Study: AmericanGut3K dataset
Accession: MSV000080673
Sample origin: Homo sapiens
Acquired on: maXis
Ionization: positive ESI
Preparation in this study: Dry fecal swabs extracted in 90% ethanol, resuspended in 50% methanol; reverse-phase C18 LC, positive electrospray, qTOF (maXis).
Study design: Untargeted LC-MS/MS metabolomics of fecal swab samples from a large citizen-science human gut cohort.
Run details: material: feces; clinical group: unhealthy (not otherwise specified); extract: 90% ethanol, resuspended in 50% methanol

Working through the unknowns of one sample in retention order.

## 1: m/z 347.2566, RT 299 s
109.098/56
120.080/62
121.098/146 <C9H13+>
133.100/101 <C10H13+>
135.115/148 <C10H15+>
145.100/196 <C11H13+>
147.116/225 <C11H15+>
149.132/76 <C11H17+>
157.103/86
159.115/79 <C12H15+>
161.134/89
171.116/50 <C13H15+>
172.120/56
173.131/95 <C13H17+>
187.145/53 <C14H19+>
193.118/71
219.136/104 <C14H19O2+>
225.162/66
253.192/237 <C19H25+ loss of C3H10O3>
255.210/396 <C19H27+ loss of C3H8O3>
256.212/115
261.184/58 <C17H25O2+ loss of C5H10O>
269.183/53
271.204/176 <C19H27O+ loss of C3H8O2>
272.207/126
273.215/80
299.233/154 <C21H31O+ loss of CH4O2>
300.238/61
311.232/110 <C22H31O+ loss of 2 H2O>
312.240/94
327.231/389
328.235/164
329.246/999 <C22H33O2+ loss of H2O>
330.249/162
345.240/142
347.256/370 <C22H35O3+ (precursor)>
Interpretation: Ion formula probably C22H35O3+.

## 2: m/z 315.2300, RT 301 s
81.070/54 <C6H9+>
93.068/70 <C7H9+>
95.083/57 <C7H11+>
121.064/999 <C8H9O+>
123.114/89 <C9H15+>
131.084/45 <C10H11+>
133.100/46 <C10H13+>
135.118/111
137.139/87
138.132/91
147.118/52
149.132/89 <C11H17+>
151.144/50
161.097/216 <C11H13O+>
163.148/628 <C12H19+>
164.149/123
171.116/46 <C13H15+>
183.168/45
195.143/59
201.123/70
217.156/61 <C15H21O+ loss of C6H10O>
251.074/54
256.189/46
267.154/48
267.244/45
271.171/80
271.200/153
281.205/73
295.274/125
296.250/71
297.223/403
299.166/45
304.078/64
313.183/62
313.252/55
315.231/246 <C21H31O2+ (precursor)>
Interpretation: C21H31O2+; most likely C21H30O2 as [M+H]+. No structure assigned.

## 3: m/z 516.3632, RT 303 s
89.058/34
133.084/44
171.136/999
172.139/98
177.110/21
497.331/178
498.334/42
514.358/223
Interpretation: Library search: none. Tentative formulas, best first: C31H50NO5+ 0.11.

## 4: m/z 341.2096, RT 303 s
91.053/42 <C7H7+>
119.081/106
121.063/274 <C8H9O+>
121.100/103 <C9H13+>
132.054/59
133.058/32
133.101/116 <C10H13+>
145.064/38 <C10H9O+>
145.095/85
147.077/635 <C10H11O+>
148.080/57
158.072/43
159.078/110 <C11H11O+>
159.115/48 <C12H15+>
161.098/62
161.127/72
167.102/68
171.080/199 <C12H11O+>
173.094/308 <C12H13O+>
173.134/46
187.110/53 <C13H15O+>
193.097/41
197.096/35 <C14H13O+>
207.137/78 <C13H19O2+>
213.127/32 <C15H17O+>
253.160/35
265.153/29
267.170/157 <C19H23O+ loss of C3H6O2>
295.207/178
299.168/67
307.234/32
317.178/93
318.177/37
323.197/29 <C22H27O2+ loss of H2O>
339.200/40
341.209/999 <C22H29O3+ (precursor)>
Interpretation: Ion formula C22H29O3+; adduct and structure open. A better scan would help confirm this.
Structure candidates for C22H28O3 [M+H]+, most likely first: COc1ccc2c(c1)CCC1C2CCC2(C)C1CCC21CCC(=O)O1: 0.06; CC12C=CC(=O)C=C1CCC1C2CCC2(C)C1CCC21CC(=O)CO1: 0.04; other: 0.90

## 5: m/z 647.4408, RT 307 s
89.058/69
133.084/85
171.136/999 <C10H19O2+>
172.140/119
177.110/31
507.276/21
629.412/133
630.416/55
647.441/188 <C36H64NaO8+ (precursor)>
Interpretation: Ion formula probably C36H64NaO8+. A better scan would help confirm this.

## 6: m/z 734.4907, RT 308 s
89.057/76 <C4H9O2+ (*CCOCCO)>
133.084/73 <C6H13O3+ (*CCOCCOCCO)>
171.136/999 <C10H19O2+ (*CCOC(=O)CCCCCCC)>
172.140/76
215.163/42 <C12H23O3+ (*CCOCCOC(=O)CCCCCCC)>
269.187/30
297.220/32
325.219/21
343.225/120 <C22H31O3+>
344.228/30
717.466/76
718.464/40
734.490/667 <C34H72NO15+ (precursor)>
Interpretation: Likely CCCCCCCC(=O)OCCOCCOCCOCCOCCOCCOCCOCCOCCOCCOCCOCCOCCO (C34H68O15, [M+NH4]+). Likely class: Fatty Acyls.
Structure candidates for C34H68O15 [M+NH4]+, most likely first: CCCCCCCC(=O)OCCOCCOCCOCCOCCOCCOCCOCCOCCOCCOCCOCCOCCO: 0.73; CCCCC(CC)C(=O)OCCOCCOCCOCCOCCOCCOCCOCCOCCOCCOCCOCCOCCO: 0.04; other: 0.23

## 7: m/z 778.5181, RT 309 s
89.058/85 <C4H9O2+ (*CCOCCO)>
121.064/25
131.068/24
133.083/162 <C6H13O3+ (*CCOCCOCCO)>
171.136/982 <C10H19O2+ (*CCOC(=O)CCCCCCC)>
172.140/115
215.160/21
343.223/53 <C22H31O3+>
389.268/24
391.281/20
639.360/32
761.488/77 <C36H73O16+ loss of NH3>
762.490/39
776.431/21
778.516/999 <C36H76NO16+ (precursor)>
Interpretation: Likely CCCCCCCC(=O)OCCOCCOCCOCCOCCOCCOCCOCCOCCOCCOCCOCCOCCOCCO (C36H72O16, [M+NH4]+). Likely class: Fatty Acyls.
Structure candidates for C36H72O16 [M+NH4]+, most likely first: CCCCCCCC(=O)OCCOCCOCCOCCOCCOCCOCCOCCOCCOCCOCCOCCOCCOCCO: 0.70; CCCCC(CC)C(=O)OCCOCCOCCOCCOCCOCCOCCOCCOCCOCCOCCOCCOCCOCCO: 0.04; other: 0.26

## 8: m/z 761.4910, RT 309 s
89.057/50
131.073/21
133.082/80
161.096/23
171.136/999 <C10H19O2+>
172.140/76
177.113/66
215.160/29
265.159/22
279.175/21
303.216/32
309.189/20
373.133/32
391.262/22
403.234/22
415.283/66 <C26H39O4+>
641.299/22
715.349/24
759.333/21
761.488/322 <C36H73O16+ (precursor)>
Interpretation: [M+H]+ of C36H72O16; best candidate, uncertain: CCCCCCCC(=O)OCCOCCOCCOCCOCCOCCOCCOCCOCCOCCOCCOCCOCCOCCO. Likely class: Fatty Acyls.
Structure candidates for C36H72O16 [M+H]+, most likely first: CCCCCCCC(=O)OCCOCCOCCOCCOCCOCCOCCOCCOCCOCCOCCOCCOCCOCCO: 0.66; CCCCC(CC)C(=O)OCCOCCOCCOCCOCCOCCOCCOCCOCCOCCOCCOCCOCCOCCO: 0.06; other: 0.28
